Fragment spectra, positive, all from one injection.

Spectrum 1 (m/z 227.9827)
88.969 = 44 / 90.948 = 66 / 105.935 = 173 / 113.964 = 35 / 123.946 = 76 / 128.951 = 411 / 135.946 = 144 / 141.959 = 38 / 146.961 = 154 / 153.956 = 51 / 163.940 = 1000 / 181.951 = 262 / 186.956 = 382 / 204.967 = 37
Reads as inorganic or metal-containing ion. Estimated probability 0.80. tR 203 s.

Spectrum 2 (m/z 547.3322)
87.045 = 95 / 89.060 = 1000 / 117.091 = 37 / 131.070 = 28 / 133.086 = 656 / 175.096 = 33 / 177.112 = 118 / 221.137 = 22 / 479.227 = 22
Likely dodecaethylene glycol, OCCOCCOCCOCCOCCOCCOCCOCCOCCOCCOCCOCCO (C24H50O13, [M+H]+). Class: Organooxygen compounds. Estimated probability 0.84. tR 215 s.
Peak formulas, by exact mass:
177.112 C8H17O4+ (piece *CCOCCOCCOCCO)
133.086 C6H13O3+ (piece *CCOCCOCCO)
89.060 C4H9O2+ (piece *CCOCCO)
87.045 C4H7O2+
Ranked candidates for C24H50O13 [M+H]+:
dodecaethylene glycol, OCCOCCOCCOCCOCCOCCOCCOCCOCCOCCOCCOCCO: 0.84
not listed: 0.16

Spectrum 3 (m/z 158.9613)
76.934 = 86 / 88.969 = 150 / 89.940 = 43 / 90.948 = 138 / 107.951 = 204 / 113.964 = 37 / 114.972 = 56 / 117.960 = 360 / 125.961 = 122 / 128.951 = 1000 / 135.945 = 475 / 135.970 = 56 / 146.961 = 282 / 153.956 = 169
Reads as inorganic or metal-containing ion. Estimated probability 0.80. tR 217 s.

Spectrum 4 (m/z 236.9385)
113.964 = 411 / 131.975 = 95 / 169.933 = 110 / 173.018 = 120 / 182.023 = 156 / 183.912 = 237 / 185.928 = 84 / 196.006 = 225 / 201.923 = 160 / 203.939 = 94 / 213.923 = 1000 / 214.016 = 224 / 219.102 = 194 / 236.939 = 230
Probably not a sample metabolite as such: iron adduct ion, FeC4H7NO5S+. This scan alone may not settle the call. Estimated probability 0.83. tR 219 s.

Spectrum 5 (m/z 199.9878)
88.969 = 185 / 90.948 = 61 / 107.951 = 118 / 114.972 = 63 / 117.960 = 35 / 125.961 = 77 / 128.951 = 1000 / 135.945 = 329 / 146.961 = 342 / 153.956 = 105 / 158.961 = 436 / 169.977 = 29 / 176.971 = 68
Reads as inorganic or metal-containing ion. Estimated probability 0.80. tR 229 s.

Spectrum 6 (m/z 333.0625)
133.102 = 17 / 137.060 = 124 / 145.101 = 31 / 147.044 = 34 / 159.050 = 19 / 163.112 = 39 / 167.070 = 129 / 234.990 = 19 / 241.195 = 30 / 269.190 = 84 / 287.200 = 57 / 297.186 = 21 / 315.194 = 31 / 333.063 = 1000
Likely Sulfadimethoxine, COc1cc(NS(=O)(=O)c2ccc(N)cc2)nc(OC)n1 (C12H14N4O4S, [M+Na]+). Class: Benzene and substituted derivatives. This ion alone may not settle the call. Estimated probability 0.74. tR 231 s.
Peak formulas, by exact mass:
333.063 precursor
234.990 C6H4N4NaO3S+
167.070 C9H11O3+
163.112 C9H13N3+•
147.044 C9H7O2+
137.060 C8H9O2+
133.102 C10H13+

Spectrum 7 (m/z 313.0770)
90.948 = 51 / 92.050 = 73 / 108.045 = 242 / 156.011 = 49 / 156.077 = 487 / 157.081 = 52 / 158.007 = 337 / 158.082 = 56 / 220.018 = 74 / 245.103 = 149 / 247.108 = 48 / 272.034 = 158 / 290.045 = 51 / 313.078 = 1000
Low-mass fragments fit 158.082 C7H12NO3+, 156.077 C6H10N3O2+, 108.045 C6H6NO+, 92.050 C6H6N+. tR 232 s.

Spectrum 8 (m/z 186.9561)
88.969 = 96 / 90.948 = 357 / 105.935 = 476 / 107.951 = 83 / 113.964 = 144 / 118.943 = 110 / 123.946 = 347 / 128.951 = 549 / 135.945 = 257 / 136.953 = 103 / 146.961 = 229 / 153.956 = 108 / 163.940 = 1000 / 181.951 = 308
Reads as inorganic or metal-containing ion. Estimated probability 0.80. tR 233 s.

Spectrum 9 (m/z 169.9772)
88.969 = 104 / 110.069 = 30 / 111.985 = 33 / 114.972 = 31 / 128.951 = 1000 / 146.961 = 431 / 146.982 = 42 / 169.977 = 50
Reads as inorganic or metal-containing ion. Estimated probability 0.80. tR 235 s.

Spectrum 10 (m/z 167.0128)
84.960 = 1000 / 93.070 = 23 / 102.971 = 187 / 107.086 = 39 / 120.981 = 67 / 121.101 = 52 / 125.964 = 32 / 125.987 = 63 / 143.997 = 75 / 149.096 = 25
Reads as inorganic or metal-containing ion. Estimated probability 0.80. tR 235 s.

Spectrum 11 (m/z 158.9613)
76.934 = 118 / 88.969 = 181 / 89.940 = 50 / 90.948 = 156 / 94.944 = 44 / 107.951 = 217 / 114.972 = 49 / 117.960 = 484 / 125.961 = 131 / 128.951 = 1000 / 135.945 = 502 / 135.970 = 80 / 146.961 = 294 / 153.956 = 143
Reads as inorganic or metal-containing ion. Estimated probability 0.80. tR 240 s.

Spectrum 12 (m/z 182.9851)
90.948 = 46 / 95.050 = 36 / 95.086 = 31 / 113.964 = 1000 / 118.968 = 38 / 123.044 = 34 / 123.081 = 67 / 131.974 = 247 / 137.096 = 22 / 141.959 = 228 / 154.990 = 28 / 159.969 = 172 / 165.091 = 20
Reads as inorganic or metal-containing ion. Estimated probability 0.80. tR 245 s.

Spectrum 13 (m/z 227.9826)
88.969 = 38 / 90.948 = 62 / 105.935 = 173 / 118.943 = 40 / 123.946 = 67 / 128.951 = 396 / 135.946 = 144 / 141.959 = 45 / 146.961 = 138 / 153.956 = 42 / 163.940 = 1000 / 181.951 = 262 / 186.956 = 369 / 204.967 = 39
Reads as inorganic or metal-containing ion. Estimated probability 0.80. tR 246 s.

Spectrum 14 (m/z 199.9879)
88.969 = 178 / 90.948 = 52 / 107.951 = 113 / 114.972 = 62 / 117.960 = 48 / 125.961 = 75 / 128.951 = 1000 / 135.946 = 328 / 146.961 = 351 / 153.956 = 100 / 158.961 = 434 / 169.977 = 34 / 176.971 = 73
Reads as inorganic or metal-containing ion. Estimated probability 0.80. tR 256 s.

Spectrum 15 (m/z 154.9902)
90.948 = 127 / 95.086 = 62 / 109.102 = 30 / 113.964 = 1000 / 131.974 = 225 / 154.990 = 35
Probably not a sample metabolite as such: iron adduct ion, FeC4H7N2O+. Estimated probability 0.92. tR 258 s.

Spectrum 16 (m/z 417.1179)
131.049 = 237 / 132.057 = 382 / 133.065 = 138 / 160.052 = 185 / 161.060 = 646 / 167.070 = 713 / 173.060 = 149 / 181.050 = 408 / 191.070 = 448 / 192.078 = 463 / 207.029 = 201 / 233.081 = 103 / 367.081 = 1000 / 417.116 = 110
Tentatively Cleomiscosin C, COc1cc(C2Oc3c(OC)cc4ccc(=O)oc4c3OC2CO)cc(OC)c1O or a related isomer (C21H20O9, [M+H]+). Class: Coumarinolignans. Estimated probability 0.52. tR 261 s.
Peak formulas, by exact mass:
417.116 precursor
367.081 C20H15O7+
233.081 C13H13O4+
207.029 C10H7O5+
192.078 C11H12O3+•
191.070 C11H11O3+
181.050 C9H9O4+
173.060 C11H9O2+
167.070 C9H11O3+
161.060 C10H9O2+
160.052 C10H8O2+•
133.065 C9H9O+
132.057 C9H8O+•
131.049 C9H7O+
Ranked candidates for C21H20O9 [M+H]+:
Cleomiscosin C, COc1cc(C2Oc3c(OC)cc4ccc(=O)oc4c3OC2CO)cc(OC)c1O: 0.23
Clemiscosin D, COc1cc(C2Oc3c(c(OC)cc4ccc(=O)oc34)OC2CO)cc(OC)c1O: 0.10
Aleuritin, COc1cc(C2Oc3c(OC)cc4oc(=O)ccc4c3OC2CO)cc(OC)c1O: 0.04
not listed: 0.63

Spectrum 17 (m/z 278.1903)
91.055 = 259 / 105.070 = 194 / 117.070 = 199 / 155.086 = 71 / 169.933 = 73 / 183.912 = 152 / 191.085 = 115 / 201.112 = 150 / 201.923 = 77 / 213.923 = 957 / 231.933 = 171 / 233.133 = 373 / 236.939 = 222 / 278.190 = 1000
The ion is C20H24N+. tR 262 s.

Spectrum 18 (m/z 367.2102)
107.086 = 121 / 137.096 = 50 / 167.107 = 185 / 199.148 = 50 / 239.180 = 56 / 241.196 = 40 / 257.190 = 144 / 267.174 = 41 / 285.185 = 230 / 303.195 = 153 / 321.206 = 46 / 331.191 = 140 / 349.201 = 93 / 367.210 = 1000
Mass differences fit H2O to 349.201, 2 H2O to 331.191, CH2O2 to 321.206, CH2O2 + H2O to 303.195. Low-mass fragments fit 167.107 C10H15O2+, 137.096 C9H13O+, 107.086 C8H11+. Formula candidates: C19H28N4NaO2+ (94% of fragment height). tR 264 s.

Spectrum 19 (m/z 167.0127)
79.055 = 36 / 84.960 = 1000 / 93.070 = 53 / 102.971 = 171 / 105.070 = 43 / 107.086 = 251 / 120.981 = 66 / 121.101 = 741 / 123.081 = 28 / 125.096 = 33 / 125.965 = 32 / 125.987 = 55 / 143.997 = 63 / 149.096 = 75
Reads as inorganic or metal-containing ion. This scan alone may not settle the call. Estimated probability 0.78. tR 265 s.

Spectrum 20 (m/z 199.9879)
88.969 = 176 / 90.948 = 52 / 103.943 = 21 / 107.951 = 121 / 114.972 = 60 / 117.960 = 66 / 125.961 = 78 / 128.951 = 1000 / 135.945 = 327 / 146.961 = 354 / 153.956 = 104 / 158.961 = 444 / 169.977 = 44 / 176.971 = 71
Reads as inorganic or metal-containing ion. Estimated probability 0.80. tR 289 s.

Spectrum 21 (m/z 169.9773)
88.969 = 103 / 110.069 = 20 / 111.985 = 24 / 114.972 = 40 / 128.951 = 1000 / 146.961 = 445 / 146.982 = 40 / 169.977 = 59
Reads as inorganic or metal-containing ion. Estimated probability 0.80. tR 289 s.

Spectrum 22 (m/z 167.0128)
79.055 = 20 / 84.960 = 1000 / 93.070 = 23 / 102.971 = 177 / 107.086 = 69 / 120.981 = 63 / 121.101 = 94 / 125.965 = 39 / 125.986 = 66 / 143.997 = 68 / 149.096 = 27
Probably not a sample metabolite as such: calcium adduct ion, CaC5H7N2O2+. Estimated probability 0.54. tR 290 s.

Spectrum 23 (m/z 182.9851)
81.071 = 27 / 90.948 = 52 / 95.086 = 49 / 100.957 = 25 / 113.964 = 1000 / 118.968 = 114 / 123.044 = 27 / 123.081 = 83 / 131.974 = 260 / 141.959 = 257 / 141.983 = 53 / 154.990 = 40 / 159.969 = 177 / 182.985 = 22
Reads as inorganic or metal-containing ion. This scan alone may not settle the call. Estimated probability 0.78. tR 292 s.

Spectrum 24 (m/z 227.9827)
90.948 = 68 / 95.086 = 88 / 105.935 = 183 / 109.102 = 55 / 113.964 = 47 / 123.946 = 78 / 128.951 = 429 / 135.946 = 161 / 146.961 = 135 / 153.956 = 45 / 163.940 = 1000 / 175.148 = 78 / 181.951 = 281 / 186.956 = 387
Reads as inorganic or metal-containing ion. Estimated probability 0.80. tR 293 s.

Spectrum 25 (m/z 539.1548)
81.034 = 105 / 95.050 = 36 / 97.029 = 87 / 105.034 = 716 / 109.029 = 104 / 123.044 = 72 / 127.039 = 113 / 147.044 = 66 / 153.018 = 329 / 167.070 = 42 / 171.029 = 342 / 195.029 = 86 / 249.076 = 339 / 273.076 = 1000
[M+H]+ of C28H26O11; probably O=C(OCC1OC(Oc2cc(O)c3c(c2)OC(c2ccc(O)cc2)CC3=O)C(O)C(O)C1O)c1ccccc1 or a near isomer. Class: Flavonoids. Estimated probability 0.73. tR 295 s.
Peak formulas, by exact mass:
273.076 C15H13O5+
249.076 C13H13O5+
195.029 C9H7O5+
171.029 C7H7O5+
167.070 C9H11O3+
153.018 C7H5O4+
147.044 C9H7O2+
127.039 C6H7O3+
123.044 C7H7O2+
109.029 C6H5O2+
105.034 C7H5O+
97.029 C5H5O2+
81.034 C5H5O+
Ranked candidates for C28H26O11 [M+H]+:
O=C(OCC1OC(Oc2cc(O)c3c(c2)OC(c2ccc(O)cc2)CC3=O)C(O)C(O)C1O)c1ccccc1: 0.73
not listed: 0.27

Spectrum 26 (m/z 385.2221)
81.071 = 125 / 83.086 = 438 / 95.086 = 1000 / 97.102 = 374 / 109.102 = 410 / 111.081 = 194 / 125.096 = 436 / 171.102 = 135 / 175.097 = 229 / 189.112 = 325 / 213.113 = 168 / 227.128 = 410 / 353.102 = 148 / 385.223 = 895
Low-mass fragments fit 171.102 C9H15O3+, 125.096 C8H13O+, 111.081 C7H11O+, 109.102 C8H13+, 97.102 C7H13+, 95.086 C7H11+. tR 298 s.

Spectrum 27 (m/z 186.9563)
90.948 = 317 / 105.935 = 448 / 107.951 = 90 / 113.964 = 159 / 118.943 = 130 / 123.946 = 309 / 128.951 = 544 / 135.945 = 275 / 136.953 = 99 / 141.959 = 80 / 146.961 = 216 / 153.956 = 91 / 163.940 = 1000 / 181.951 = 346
Reads as inorganic or metal-containing ion. Estimated probability 0.80. tR 305 s.

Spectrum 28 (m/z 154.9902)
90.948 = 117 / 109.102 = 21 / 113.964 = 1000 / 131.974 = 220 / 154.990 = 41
Reads as inorganic or metal-containing ion. Estimated probability 0.80. tR 309 s.

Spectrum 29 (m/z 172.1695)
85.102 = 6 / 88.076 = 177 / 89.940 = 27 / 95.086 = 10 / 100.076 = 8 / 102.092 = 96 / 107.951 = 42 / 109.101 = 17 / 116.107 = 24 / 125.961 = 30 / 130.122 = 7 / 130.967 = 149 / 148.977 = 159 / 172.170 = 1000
C10H22NO+; most likely C10H21NO as [M+H]+. No structure assigned. tR 312 s.

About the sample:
Sample origin: Mus musculus
Acquired on: Q Exactive
Method: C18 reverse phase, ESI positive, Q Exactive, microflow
Material: feces
Extract: methanol-water (4:1)
Dataset: 09182020 Mouse diet study microflow
